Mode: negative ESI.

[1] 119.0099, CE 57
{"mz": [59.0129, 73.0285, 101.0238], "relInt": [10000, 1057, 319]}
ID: Best ion formula, uncertain: C2H3N2O4-. A better scan would help confirm this. The spectrum may be mixed. RT 1.6 min.

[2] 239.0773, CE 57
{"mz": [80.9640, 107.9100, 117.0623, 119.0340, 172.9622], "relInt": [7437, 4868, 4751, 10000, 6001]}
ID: Best ion formula, uncertain: C8H15O8-. A better scan would help confirm this. Some main peaks are unassigned, so the spectrum may be mixed. RT 1.6 min.

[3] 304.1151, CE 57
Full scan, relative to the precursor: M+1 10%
{"mz": [61.9874, 117.8887, 197.1297, 206.0743, 241.1201], "relInt": [10000, 513, 540, 537, 1416], "ion": ["", "", "C10H17N2O2- (CHNO5 lost)", "", ""]}
ID: Best ion formula, uncertain: C11H18N3O7-. Class: Carboxylic acids and derivatives. RT 1.6 min.

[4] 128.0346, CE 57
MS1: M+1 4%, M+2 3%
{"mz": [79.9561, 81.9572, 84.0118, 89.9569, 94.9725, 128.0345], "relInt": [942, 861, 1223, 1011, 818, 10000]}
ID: Best ion formula, uncertain: C5H6NO3-. A better scan would help confirm this. RT 1.6 min.

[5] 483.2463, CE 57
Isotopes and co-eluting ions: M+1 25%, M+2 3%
{"mz": [55.9889, 197.1294, 241.1194, 293.7950], "relInt": [618, 2341, 10000, 776], "ion": ["", "C10H17N2O2-", "", ""]}
ID: Best ion formula, uncertain: C22H35N4O8-. Another ion of the same compound would help confirm this. RT 1.7 min.

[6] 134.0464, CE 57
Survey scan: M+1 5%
{"mz": [65.0134, 68.0242, 92.0245, 107.0354, 134.0464], "relInt": [329, 89, 1058, 3101, 10000], "ion": ["C3HN2- (C2H3N3 lost)", "", "C4H2N3- (CH2N2 lost)", "C4H3N4- (HCN lost)", "C5H4N5- precursor"]}
ID: Tentatively Adenine, Nc1nc[nH]c2ncnc1-2 (C5H5N5, [M-H]-). A better scan would help confirm this. RT 1.7 min.
Ranked candidates for C5H5N5 [M-H]-: Adenine, Nc1nc[nH]c2ncnc1-2 (0.61); none of these (0.39)

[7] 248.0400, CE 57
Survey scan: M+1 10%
{"mz": [53.0833, 56.0126, 68.9948, 112.9847], "relInt": [385, 336, 9424, 10000], "ion": ["", "", "CF3- (C6H5N5O2 lost)", "C2F3O2- (C5H5N5 lost)"]}
ID: [M+CF3COO]- of C5H5N5, probably Adenine, Nc1nc[nH]c2ncnc1-2. Another ion of the same compound would help confirm this. RT 1.7 min.

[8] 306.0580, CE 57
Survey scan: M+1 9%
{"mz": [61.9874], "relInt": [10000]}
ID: Likely inorganic or metal-containing ion. RT 1.7 min.

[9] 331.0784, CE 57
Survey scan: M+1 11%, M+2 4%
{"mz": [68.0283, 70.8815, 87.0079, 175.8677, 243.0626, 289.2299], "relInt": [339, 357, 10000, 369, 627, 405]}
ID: Candidate ion formulas, none certain: C10H20O10P- 0.43; C12H15N2O9- 0.27. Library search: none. RT 1.7 min.

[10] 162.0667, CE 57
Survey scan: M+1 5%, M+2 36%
{"mz": [91.0290, 118.0402, 118.0637, 162.0667], "relInt": [321, 10000, 214, 5557], "ion": ["", "C6H4N3- (C2H4O lost)", "", "C8H8N3O- precursor"]}
ID: Best ion formula, uncertain: C8H8N3O-. RT 1.7 min.

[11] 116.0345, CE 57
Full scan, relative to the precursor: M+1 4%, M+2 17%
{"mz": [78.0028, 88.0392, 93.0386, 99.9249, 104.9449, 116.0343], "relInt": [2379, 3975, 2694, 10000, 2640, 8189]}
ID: Composition C4H6NO3-; not identified further. A better scan would help confirm this. RT 1.7 min.

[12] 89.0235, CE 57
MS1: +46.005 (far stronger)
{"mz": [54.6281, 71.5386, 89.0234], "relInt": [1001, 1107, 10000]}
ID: Composition C3H5O3-; not identified further. A better scan would help confirm this. RT 1.7 min.

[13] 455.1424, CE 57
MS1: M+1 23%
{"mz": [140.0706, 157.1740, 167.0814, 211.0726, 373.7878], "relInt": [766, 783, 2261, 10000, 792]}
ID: Candidate ion formulas, none certain: C18H23N4O10- 0.20. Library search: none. RT 1.7 min.

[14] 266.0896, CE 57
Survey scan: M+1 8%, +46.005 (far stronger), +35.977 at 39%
{"mz": [92.0246, 107.0355, 134.0465, 134.0709, 266.0896], "relInt": [477, 1244, 10000, 240, 1032], "ion": ["C4H2N3- (C6H10N2O4 lost)", "", "C5H4N5- deprotonated adenine", "", "C10H12N5O4- precursor"]}
ID: [M-H]- of C10H13N5O4, probably Adenosine, Nc1ncnc2c1ncn2C1OC(CO)C(O)C1O. RT 1.7 min.
Ranked candidates for C10H13N5O4 [M-H]-: Adenosine, Nc1ncnc2c1ncn2C1OC(CO)C(O)C1O (0.78); none of these (0.22)

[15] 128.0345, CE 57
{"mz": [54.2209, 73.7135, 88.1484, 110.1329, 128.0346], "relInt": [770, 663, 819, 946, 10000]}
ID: Composition C5H6NO3-; not identified further. A better scan would help confirm this. RT 1.7 min.

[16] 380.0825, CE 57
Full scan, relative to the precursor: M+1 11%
{"mz": [68.9948, 70.8857, 112.9848, 123.8694, 182.8506, 228.9198, 303.8943], "relInt": [10000, 992, 9873, 1071, 1050, 1169, 1293], "ion": ["CF3-", "", "C2F3O2-", "", "", "", ""]}
ID: [M+CF3COO]- of C10H13N5O4, probably Adenosine, Nc1ncnc2c1ncn2C1OC(CO)C(O)C1O. Another ion of the same compound would help confirm this. RT 1.7 min.

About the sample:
Acquired on: Thermo Q Exactive HF hybrid Orbitrap
Preparation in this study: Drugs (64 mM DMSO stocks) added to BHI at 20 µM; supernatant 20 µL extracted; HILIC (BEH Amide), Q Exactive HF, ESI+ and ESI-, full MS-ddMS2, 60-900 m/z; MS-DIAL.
Run type: medium control
Material: bacterial growth medium
Medium: Brain Heart Infusion
Dose: 20 µM
Run details: factor: Anastrozole
Project: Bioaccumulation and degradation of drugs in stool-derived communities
